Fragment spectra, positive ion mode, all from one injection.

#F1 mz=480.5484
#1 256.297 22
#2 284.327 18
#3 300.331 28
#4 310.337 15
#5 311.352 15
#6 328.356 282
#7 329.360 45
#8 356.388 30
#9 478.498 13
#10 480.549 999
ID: Best ion formula, uncertain: C33H70N+. A better scan would help confirm this. RT = 701 s

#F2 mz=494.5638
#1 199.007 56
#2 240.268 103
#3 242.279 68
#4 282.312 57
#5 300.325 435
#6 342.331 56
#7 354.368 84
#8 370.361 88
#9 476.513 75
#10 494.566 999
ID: Best ion formula, uncertain: C34H72N+. RT = 706 s

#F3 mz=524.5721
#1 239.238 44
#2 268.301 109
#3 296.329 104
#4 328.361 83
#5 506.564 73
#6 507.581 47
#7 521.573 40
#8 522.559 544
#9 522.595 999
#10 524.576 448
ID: Reads as inorganic or metal-containing ion. RT = 712 s

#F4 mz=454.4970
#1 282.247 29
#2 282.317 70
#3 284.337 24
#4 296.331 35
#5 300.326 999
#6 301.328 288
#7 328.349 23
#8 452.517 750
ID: Best ion formula, uncertain: C30H64NO+. RT = 720 s

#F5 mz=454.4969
#1 200.236 32
#2 282.316 51 C19H40N+
#3 284.325 23
#4 300.327 999 C19H42NO+
#5 301.327 242
#6 452.519 607
ID: Best ion formula, uncertain: C30H64NO+. RT = 721 s

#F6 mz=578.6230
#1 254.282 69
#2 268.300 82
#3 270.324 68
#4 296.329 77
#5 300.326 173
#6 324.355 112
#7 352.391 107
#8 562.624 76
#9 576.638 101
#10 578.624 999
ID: Best ion formula, uncertain: C39H80NO+. RT = 723 s

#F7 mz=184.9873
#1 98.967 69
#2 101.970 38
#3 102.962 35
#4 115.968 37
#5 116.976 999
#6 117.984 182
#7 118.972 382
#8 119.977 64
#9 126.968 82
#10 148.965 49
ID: Reads as inorganic or metal-containing ion. RT = 742 s

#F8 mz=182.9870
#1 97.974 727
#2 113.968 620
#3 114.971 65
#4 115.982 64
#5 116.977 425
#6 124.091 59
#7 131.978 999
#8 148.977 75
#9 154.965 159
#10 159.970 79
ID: Reads as inorganic or metal-containing ion. RT = 753 s

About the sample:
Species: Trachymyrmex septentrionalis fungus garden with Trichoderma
Mass spectrometer: impact
Extract: dichloromethane-methanol 2:1
Treatment: Trichoderma sp. JKS1884
Material: fungus garden
Project: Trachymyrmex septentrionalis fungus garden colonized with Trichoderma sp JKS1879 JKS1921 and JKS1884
